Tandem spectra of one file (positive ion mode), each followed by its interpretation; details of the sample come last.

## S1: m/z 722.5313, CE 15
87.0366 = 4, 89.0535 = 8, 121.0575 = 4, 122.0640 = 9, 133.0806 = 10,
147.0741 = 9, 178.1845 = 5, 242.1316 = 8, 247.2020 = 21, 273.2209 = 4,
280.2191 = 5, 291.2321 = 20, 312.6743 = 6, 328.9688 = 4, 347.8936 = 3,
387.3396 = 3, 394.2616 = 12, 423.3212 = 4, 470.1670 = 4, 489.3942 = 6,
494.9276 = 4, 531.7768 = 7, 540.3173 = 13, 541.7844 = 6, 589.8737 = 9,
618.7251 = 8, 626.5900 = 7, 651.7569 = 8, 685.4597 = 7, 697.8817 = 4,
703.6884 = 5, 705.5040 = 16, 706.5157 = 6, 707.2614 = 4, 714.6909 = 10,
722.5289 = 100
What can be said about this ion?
Precursor loses NH3 to 705.5040. No confident formula. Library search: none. Elutes at 12.5 min.

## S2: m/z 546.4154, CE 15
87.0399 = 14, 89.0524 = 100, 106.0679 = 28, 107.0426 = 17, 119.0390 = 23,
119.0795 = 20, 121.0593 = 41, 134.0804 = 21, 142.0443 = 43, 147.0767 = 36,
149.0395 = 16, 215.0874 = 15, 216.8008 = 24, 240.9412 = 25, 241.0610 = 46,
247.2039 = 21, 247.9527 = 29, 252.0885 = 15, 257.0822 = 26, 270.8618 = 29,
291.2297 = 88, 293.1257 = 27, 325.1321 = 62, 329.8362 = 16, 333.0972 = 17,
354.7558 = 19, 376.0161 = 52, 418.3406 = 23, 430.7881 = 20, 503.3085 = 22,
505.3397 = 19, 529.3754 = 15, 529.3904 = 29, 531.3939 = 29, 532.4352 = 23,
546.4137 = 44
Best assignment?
Precursor loses NH3 to 529.3904. No confident formula. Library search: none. Elutes at 12.6 min.

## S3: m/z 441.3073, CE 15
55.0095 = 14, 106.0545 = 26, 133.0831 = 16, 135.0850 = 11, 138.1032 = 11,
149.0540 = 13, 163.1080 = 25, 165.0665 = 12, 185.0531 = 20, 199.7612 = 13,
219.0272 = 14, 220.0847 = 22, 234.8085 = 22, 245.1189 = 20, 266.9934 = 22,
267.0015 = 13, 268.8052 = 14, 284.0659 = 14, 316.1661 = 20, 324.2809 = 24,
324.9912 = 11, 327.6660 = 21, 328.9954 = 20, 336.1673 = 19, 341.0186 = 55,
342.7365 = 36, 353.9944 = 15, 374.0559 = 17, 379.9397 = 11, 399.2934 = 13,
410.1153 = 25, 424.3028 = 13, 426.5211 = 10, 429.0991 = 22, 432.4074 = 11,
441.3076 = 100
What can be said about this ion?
Precursor loses C2H2O to 399.2934. No confident formula. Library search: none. Elutes at 14.3 min.

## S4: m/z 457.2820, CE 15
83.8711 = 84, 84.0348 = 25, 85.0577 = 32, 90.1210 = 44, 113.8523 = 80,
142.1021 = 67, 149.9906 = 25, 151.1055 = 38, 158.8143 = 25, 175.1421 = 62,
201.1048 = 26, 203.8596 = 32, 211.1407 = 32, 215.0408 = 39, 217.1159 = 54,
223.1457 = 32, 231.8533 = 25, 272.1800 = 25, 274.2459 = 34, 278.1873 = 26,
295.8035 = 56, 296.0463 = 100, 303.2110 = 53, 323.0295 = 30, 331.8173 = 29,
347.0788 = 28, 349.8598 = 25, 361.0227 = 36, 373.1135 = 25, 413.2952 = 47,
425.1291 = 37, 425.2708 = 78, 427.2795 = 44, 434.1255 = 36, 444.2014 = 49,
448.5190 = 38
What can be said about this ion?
Precursor loses CO2 to 413.2952. No confident formula. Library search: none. Elutes at 14.3 min.

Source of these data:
Mass spectrometer: Waters SYNAPT G2-S
